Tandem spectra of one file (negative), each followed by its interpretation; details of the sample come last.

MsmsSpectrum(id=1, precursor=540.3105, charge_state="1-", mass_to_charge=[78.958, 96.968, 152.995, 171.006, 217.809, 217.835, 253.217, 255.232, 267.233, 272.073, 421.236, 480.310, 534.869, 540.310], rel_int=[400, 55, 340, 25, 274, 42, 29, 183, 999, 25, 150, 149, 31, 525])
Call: Tentative formulas, best first: C28H47NO7P- (score 0.53, explains 82%). Top candidate: [M-H]- of C28H48NO7P. If C28H47NO7P-: peaks explained: 267.233 C17H31O2-, 255.232 C16H31O2-, 152.995 C3H6O5P-, 78.958 O3P-. tR 9.5 min. Energy setting: 40.

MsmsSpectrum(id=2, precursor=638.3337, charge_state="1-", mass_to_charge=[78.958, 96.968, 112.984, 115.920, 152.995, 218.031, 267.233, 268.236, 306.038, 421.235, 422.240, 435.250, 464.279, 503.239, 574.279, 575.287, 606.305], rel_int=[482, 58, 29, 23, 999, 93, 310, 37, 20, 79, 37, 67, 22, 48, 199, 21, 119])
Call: Best ion formula, uncertain: C29H53NO12P-. Class: Glycerophospholipids. Another ion of the same compound would help confirm this. Confidence 0.85. tR 9.6 min. Energy setting: 40.

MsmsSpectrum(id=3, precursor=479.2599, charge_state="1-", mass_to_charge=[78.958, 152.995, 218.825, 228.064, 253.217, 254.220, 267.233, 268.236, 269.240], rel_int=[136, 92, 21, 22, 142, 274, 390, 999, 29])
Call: Best ion formula, uncertain: C22H41NO8P-. The selected precursor is its M+1 isotope peak. The spectrum may be mixed. tR 9.1 min. Energy setting: 40.

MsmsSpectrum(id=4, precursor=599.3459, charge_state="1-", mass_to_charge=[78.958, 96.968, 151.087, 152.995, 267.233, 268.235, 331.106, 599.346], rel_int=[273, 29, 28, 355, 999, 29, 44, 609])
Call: Tentative formulas, best first: C30H52N2O8P- (score 0.12, explains 94%). tR 9.4 min. Energy setting: 40.

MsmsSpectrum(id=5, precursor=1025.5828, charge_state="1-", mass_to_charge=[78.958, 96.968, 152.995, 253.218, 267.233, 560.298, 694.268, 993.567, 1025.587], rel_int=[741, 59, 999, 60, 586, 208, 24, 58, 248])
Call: Best ion formula, uncertain: C47H92N2NaO16P2-. Another ion of the same compound would help confirm this. Confidence 0.68. tR 9.7 min. Energy setting: 40.

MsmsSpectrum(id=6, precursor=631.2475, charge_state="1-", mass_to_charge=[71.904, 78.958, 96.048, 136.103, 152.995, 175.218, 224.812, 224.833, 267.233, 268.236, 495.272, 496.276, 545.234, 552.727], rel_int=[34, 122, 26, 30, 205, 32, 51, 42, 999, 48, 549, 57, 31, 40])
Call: Tentative formulas, best first: C24H44N2O15P- (score 0.10, explains 66%). tR 9.5 min. Energy setting: 40.

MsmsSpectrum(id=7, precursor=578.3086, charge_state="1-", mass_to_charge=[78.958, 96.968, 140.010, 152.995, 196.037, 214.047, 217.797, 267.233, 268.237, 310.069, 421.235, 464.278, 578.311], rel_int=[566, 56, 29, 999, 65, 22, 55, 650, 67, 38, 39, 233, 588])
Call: Tentative formulas, best first: C27H49NO10P- (score 0.73, explains 83%). Top candidate: [M-H]- of C27H50NO10P. If C27H49NO10P-: fragments: 464.278 C22H43NO7P-, 267.233 C17H31O2-, 152.995 C3H6O5P-, 78.958 O3P-. tR 9.7 min. Energy setting: 40.

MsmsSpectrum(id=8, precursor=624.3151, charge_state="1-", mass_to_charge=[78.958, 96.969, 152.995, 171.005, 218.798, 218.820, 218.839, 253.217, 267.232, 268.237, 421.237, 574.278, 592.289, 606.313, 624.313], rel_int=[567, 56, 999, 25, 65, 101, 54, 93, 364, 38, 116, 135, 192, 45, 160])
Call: Best ion formula, uncertain: C28H51NO12P-. Confidence 0.78. tR 9.6 min. Energy setting: 40.

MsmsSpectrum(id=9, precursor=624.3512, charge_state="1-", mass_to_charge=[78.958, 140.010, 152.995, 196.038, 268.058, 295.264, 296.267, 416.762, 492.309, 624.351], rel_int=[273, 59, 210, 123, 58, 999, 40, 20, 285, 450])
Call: Tentative formulas, best first: C29H55NO11P- (score 0.82, explains 88%). Top candidate: [M-H]- of C29H56NO11P. Mass differences fit C5H8O4 to 492.309. tR 10.0 min. Energy setting: 40.

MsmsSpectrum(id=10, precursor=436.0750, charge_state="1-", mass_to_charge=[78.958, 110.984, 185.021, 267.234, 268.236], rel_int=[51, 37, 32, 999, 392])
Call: Reads as multiply charged ion. Another ion of the same compound would help confirm this. Confidence 0.90. The spectrum may be mixed. tR 9.7 min. Energy setting: 40.

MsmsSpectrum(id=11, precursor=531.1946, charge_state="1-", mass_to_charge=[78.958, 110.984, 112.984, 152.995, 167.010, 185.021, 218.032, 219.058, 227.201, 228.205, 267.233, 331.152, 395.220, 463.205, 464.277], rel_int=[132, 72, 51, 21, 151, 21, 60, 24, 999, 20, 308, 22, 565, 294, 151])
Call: Tentative formulas, best first: C19H36N2O13P- (score 0.13, explains 85%). tR 9.0 min. Energy setting: 40.

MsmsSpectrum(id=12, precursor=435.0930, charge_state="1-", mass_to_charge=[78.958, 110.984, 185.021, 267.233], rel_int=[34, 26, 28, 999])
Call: Reads as multiply charged ion. Another ion of the same compound would help confirm this. Confidence 0.90. The spectrum may be mixed. tR 9.8 min. Energy setting: 40.

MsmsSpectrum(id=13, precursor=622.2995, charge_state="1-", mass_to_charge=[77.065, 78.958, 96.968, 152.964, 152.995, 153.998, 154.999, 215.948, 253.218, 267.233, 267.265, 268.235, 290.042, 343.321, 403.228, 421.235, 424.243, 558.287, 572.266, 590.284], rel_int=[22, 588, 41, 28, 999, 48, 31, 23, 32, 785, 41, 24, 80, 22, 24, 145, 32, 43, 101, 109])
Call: Fragments: 267.233 C17H31O2-, 152.995 C3H6O5P-, 78.958 O3P-. Best ion formula, uncertain: C28H49NO12P-. Confidence 0.71. tR 9.6 min. Energy setting: 40.

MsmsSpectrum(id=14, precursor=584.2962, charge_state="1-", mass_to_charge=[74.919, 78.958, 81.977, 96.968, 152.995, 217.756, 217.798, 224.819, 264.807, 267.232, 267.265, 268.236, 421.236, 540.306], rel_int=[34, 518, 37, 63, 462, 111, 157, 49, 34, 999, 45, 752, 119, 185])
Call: A weak lead: LPS 23:5, C29H48NO9P, [M-H]-. Confidence 0.61. The spectrum may be mixed. tR 9.4 min. Energy setting: 40.

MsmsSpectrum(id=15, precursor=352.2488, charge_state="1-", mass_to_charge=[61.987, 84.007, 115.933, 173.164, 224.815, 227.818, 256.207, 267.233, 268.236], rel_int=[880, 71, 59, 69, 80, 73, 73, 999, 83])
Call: Best ion formula, uncertain: C20H34NO4-. Confidence 0.65. tR 10.4 min. Energy setting: 40.

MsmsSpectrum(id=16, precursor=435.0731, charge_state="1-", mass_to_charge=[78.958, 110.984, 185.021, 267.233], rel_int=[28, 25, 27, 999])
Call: Reads as multiply charged ion. Another ion of the same compound would help confirm this. Confidence 0.90. The spectrum may be mixed. tR 9.7 min. Energy setting: 40.

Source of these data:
Source: Edwardsiella tarda
Instrument: Agilent 6470A
Strain: ATCC 15947
Time: 5 h
Material: Bacterial cells
Medium: M9 minimal medium
Treatment: control (no arginine)
Sample metadata: sample source: Wild-type
Study: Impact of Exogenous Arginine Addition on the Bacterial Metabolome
